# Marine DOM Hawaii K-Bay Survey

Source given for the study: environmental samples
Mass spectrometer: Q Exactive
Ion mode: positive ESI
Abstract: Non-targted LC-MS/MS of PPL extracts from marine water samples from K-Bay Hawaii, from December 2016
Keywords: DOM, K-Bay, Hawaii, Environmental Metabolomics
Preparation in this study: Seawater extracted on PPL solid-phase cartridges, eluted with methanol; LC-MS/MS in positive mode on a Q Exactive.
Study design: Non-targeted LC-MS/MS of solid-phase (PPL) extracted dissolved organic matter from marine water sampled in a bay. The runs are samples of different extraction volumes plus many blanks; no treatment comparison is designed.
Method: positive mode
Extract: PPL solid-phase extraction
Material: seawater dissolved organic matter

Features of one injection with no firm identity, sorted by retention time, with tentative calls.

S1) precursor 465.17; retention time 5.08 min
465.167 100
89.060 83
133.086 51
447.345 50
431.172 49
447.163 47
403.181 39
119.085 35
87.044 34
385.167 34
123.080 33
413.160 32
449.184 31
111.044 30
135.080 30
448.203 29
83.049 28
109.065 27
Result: By mass alone: 133.086 C6H13O3+, 119.085 C9H11+, 89.060 C4H9O2+, 87.044 C4H7O2+, 83.049 C5H7O+. Possible markers: 133.086 (polyethylene glycol unit), 89.060 (polyethylene glycol unit).

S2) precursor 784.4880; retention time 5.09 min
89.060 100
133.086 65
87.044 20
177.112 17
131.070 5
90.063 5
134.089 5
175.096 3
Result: By mass alone: 89.060 C4H9O2+, 87.044 C4H7O2+. Possible markers: 89.060 (polyethylene glycol unit). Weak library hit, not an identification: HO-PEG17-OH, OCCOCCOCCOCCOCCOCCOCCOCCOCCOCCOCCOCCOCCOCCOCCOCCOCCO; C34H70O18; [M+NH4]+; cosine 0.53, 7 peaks.

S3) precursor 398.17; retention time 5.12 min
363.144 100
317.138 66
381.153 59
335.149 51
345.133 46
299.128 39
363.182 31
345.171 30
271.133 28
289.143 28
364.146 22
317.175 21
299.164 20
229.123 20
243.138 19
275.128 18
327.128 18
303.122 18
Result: No confident match or formula.

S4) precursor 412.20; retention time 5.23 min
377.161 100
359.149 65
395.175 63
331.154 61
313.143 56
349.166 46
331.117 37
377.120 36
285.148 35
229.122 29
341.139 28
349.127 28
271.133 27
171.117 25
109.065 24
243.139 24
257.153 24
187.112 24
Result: By mass alone: 171.117 C13H15+, 109.065 C7H9O+.

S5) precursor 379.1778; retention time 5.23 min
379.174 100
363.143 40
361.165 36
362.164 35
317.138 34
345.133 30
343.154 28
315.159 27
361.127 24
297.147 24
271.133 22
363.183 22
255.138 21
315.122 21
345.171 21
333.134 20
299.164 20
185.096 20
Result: Likely calcium adduct ion: CaC16H34NO4Cl+.

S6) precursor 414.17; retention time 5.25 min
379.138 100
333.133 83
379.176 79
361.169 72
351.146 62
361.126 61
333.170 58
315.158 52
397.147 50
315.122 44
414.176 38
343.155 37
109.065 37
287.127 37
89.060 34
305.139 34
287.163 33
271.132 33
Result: Reads as metal adduct ion. A better scan would help confirm this.

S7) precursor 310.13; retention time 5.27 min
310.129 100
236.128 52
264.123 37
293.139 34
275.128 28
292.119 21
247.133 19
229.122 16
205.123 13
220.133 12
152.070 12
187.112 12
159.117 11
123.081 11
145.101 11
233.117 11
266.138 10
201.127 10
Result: By mass alone: 145.101 C11H13+.

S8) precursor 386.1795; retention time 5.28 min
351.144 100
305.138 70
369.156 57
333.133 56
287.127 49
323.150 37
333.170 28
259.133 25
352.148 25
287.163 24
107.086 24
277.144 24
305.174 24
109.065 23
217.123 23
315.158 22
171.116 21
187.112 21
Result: By mass alone: 171.116 C13H15+, 107.086 C8H11+.
